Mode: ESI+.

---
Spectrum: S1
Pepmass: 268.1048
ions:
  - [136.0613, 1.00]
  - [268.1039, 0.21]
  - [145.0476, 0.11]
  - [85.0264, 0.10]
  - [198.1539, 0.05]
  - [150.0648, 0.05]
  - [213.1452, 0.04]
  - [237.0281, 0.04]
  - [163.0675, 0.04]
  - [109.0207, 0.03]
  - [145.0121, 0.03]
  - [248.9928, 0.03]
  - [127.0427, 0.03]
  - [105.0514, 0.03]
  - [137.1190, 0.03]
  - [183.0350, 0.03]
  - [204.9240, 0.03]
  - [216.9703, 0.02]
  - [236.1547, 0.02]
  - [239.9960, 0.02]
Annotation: Likely formula C10H13N5O4 ([M+H]+, ion C10H14N5O4+). This scan alone may not settle the call. Retention 31 s.
Possible structures for C10H13N5O4 [M+H]+ (probability): Adenosine, Nc1ncnc2c1ncn2C1OC(CO)C(O)C1O, p=0.21; 2-(hydroxymethyl)-5-(2-imino-1H-purin-9-yl)oxolane-3,4-diol, N=c1nc2c(c[nH]1)ncn2C1OC(CO)C(O)C1O, p=0.06; 2-(6-aminopurin-9-yl)-2-(hydroxymethyl)oxolane-3,4-diol, Nc1ncnc2c1ncn2C1(CO)OCC(O)C1O, p=0.03; other, p=0.70
Assigned peaks: 136.0613 C5H6N5+; 150.0648 C7H8N3O+; 268.1039 C10H14N5O4+ (precursor)

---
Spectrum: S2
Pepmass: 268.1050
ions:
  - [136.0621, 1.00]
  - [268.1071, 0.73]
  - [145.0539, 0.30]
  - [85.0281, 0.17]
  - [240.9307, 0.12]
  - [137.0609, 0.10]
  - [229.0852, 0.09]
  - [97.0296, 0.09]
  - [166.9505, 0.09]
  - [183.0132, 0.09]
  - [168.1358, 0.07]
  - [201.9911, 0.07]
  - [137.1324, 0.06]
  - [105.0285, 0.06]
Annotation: Neutral losses: C5H8O4 to 136.0621. Small ions: 97.0296 C5H5O2+, 85.0281 C4H5O2+. Retention 30 s.

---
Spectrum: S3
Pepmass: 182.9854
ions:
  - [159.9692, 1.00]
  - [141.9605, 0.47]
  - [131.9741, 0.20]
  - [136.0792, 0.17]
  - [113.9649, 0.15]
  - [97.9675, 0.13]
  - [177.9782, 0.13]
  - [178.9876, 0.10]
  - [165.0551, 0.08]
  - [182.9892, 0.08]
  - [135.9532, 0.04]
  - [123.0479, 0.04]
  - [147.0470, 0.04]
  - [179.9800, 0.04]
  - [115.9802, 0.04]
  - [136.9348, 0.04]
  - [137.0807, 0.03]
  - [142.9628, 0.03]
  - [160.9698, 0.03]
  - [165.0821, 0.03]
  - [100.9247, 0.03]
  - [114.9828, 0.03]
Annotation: Likely inorganic or metal-containing ion. Retention 22 s.

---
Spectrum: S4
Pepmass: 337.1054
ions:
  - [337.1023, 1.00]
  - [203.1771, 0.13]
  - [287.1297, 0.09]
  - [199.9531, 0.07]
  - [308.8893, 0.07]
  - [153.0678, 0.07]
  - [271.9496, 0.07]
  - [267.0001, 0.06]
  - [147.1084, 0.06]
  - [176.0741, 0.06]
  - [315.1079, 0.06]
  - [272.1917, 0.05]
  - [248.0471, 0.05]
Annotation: Tentative composition C18H18NaO5+. This ion alone may not settle the call. Retention 32 s.

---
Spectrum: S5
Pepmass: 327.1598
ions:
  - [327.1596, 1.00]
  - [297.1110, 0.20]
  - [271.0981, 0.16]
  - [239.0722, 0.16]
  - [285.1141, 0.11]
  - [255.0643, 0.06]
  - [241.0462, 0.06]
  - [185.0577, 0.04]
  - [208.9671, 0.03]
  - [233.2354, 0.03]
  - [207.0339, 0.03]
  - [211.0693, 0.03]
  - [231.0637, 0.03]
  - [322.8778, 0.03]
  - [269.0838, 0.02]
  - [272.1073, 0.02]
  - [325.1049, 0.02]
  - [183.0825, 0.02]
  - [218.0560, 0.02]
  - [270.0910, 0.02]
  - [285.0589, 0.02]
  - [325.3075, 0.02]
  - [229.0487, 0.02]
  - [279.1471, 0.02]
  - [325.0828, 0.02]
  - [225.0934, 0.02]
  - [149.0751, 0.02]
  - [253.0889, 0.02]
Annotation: Likely formula C20H22O4 ([M+H]+, ion C20H23O4+). This scan alone may not settle the call. Retention 26 s.
Possible structures for C20H22O4 [M+H]+ (probability): Dentatin, C=CC(C)(C)c1c2c(c(OC)c3ccc(=O)oc13)C=CC(C)(C)O2, p=0.37; C=CC(C)(C)c1c(OC)c2c(c3ccc(=O)oc13)OC(C)(C)C=C2, p=0.11; other, p=0.52
Assigned peaks: 229.0487 C13H9O4+ (loss of C7H14); 231.0637 C13H11O4+ (loss of C7H12); 255.0643 C15H11O4+ (loss of C5H12); 271.0981 C16H15O4+ (loss of C4H8); 285.1141 C17H17O4+ (loss of C3H6); 297.1110 C18H17O4+ (loss of C2H6); 327.1596 C20H23O4+ (precursor)

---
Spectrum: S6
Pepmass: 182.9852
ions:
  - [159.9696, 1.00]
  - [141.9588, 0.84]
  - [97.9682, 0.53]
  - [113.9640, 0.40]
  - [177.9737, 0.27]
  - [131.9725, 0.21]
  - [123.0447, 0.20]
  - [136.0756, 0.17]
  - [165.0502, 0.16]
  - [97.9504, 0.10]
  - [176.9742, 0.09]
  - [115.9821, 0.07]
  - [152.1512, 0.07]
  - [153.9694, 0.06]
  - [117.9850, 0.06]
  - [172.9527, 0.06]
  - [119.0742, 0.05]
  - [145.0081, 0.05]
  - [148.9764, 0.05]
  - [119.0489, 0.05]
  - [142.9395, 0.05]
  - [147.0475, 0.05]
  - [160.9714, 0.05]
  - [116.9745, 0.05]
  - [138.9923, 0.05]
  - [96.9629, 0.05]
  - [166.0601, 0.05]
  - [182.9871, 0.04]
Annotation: Likely inorganic or metal-containing ion. Retention 25 s.

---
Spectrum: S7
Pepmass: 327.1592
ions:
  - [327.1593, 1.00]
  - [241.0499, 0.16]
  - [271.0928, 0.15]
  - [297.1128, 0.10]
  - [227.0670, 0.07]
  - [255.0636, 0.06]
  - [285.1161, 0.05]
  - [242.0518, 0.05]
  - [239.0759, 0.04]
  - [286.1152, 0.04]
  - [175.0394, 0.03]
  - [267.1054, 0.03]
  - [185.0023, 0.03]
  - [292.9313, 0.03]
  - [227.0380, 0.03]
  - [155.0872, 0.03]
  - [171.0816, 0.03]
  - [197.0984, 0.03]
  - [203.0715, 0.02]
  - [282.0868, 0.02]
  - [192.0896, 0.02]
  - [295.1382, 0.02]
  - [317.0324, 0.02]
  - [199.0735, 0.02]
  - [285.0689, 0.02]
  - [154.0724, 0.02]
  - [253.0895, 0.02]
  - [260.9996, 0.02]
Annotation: The ion is C20H23O4+. Retention 30 s.

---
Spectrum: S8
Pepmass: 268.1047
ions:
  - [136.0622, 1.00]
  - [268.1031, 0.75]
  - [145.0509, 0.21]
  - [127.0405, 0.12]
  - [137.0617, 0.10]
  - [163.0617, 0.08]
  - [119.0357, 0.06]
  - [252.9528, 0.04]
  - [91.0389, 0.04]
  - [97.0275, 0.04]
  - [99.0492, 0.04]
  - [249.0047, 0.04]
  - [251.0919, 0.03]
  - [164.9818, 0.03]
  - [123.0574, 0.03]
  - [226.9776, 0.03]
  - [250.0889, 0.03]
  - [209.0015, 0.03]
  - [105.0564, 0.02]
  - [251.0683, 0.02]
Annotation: Likely formula C10H13N5O4 ([M+H]+, ion C10H14N5O4+). Retention 32 s.
Possible structures for C10H13N5O4 [M+H]+ (probability): Adenosine, Nc1ncnc2c1ncn2C1OC(CO)C(O)C1O, p=0.21; other, p=0.79
Assigned peaks: 119.0357 C5H3N4+; 136.0622 C5H6N5+; 145.0509 C7H5N4+; 163.0617 C7H7N4O+; 268.1031 C10H14N5O4+ (precursor)

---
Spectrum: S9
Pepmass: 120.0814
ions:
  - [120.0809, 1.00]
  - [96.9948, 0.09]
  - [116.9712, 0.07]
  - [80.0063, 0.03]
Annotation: Tentative composition C8H10N+. This scan alone may not settle the call. Retention 44 s.

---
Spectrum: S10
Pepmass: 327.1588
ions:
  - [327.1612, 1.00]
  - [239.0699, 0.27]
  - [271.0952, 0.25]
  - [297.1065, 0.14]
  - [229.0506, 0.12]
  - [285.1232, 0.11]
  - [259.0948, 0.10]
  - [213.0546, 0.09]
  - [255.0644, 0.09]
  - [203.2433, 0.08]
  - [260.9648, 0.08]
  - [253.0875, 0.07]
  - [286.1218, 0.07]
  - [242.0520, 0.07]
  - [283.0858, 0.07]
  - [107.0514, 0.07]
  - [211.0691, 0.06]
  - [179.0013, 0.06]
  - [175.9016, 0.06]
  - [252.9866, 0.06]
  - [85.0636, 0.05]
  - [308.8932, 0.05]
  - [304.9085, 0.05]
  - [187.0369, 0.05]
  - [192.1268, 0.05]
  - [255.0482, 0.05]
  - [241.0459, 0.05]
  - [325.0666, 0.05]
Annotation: Likely formula C20H22O4 ([M+H]+, ion C20H23O4+). Retention 42 s.

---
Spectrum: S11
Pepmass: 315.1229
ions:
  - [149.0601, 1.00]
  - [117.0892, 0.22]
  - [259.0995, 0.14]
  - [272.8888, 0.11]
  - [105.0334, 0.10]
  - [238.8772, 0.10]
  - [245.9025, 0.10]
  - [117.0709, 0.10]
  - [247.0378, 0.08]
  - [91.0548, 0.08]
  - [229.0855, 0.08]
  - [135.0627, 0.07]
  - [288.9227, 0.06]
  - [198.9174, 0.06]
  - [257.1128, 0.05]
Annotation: Likely formula C18H18O5 ([M+H]+, ion C18H19O5+). Retention 42 s.
Possible structures for C18H18O5 [M+H]+ (probability): Diethylene glycol dibenzoate, O=C(OCCOCCOC(=O)c1ccccc1)c1ccccc1, p=0.39; other, p=0.61
Assigned peaks: 91.0548 C7H7+; 105.0334 C7H5O+; 117.0709 C9H9+; 149.0601 C9H9O2+; 229.0855 C14H13O3+ (loss of C4H6O2)

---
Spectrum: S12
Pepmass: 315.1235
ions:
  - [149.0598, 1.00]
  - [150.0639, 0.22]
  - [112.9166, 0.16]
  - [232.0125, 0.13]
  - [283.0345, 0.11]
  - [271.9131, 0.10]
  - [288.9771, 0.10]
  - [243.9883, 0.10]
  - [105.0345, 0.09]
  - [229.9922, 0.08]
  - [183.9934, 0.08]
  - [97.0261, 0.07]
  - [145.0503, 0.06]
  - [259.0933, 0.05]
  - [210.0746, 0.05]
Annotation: Tentatively Diethylene glycol dibenzoate, O=C(OCCOCCOC(=O)c1ccccc1)c1ccccc1 (C18H18O5, [M+H]+). Retention 35 s.
Possible structures for C18H18O5 [M+H]+ (probability): Diethylene glycol dibenzoate, O=C(OCCOCCOC(=O)c1ccccc1)c1ccccc1, p=0.56; other, p=0.44
Assigned peaks: 105.0345 C7H5O+; 145.0503 C6H9O4+; 149.0598 C9H9O2+

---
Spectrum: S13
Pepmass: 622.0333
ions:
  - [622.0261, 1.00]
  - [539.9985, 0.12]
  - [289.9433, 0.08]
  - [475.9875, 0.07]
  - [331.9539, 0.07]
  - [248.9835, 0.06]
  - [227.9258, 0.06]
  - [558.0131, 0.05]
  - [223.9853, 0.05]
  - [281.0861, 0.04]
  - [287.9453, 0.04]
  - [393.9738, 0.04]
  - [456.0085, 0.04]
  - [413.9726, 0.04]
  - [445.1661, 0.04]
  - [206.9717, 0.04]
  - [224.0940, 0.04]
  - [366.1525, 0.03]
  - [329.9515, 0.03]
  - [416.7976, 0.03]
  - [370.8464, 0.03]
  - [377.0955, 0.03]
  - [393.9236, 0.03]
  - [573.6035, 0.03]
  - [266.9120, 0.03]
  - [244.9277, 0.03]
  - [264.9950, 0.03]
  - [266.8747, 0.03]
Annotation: Neutral losses: CH2O2 + H2O to 558.0131. Retention 39 s.

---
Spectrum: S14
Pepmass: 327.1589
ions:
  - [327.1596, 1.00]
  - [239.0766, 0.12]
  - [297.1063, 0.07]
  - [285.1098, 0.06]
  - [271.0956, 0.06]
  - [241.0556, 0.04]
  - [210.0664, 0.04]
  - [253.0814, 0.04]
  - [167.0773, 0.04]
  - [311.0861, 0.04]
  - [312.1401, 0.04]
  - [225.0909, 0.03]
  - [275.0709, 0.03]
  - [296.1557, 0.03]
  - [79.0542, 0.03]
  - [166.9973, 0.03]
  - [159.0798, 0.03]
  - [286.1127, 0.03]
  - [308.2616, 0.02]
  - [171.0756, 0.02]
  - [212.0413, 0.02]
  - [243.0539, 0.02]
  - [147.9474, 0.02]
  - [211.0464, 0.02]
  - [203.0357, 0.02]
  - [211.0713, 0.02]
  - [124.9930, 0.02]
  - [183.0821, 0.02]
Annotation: Tentative composition C20H23O4+. Retention 29 s.

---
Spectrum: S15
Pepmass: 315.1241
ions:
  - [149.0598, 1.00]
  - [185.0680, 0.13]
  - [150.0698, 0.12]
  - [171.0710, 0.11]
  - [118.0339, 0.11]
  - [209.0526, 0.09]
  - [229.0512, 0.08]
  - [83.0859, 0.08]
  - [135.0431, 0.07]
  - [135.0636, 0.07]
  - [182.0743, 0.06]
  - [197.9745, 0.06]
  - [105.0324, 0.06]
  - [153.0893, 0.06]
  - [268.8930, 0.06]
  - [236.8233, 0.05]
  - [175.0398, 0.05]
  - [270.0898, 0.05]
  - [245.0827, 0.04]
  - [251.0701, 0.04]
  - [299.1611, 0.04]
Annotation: Tentative composition C18H19O5+. This scan alone may not settle the call. Retention 41 s.
Possible structures for C18H18O5 [M+H]+ (probability): Diethylene glycol dibenzoate, O=C(OCCOCCOC(=O)c1ccccc1)c1ccccc1, p=0.10; other, p=0.90
Assigned peaks: 83.0859 C6H11+; 105.0324 C7H5O+; 135.0431 C8H7O2+; 135.0636 C5H11O4+; 149.0598 C9H9O2+; 175.0398 C10H7O3+; 229.0512 C13H9O4+ (loss of C5H10O); 245.0827 C14H13O4+ (loss of C4H6O); 251.0701 C16H11O3+ (loss of C2H8O2)

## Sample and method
Source: Citrus sinensis
MS platform: maXis 4G
Preparation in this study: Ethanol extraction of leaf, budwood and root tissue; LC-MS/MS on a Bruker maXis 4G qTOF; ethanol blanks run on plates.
Setting: orchard grove
Material: Leaf
Disease rating: 2.5
Strain: Valencia scion
Genotype: rootstock Swingle
Extract: ethanol
Project: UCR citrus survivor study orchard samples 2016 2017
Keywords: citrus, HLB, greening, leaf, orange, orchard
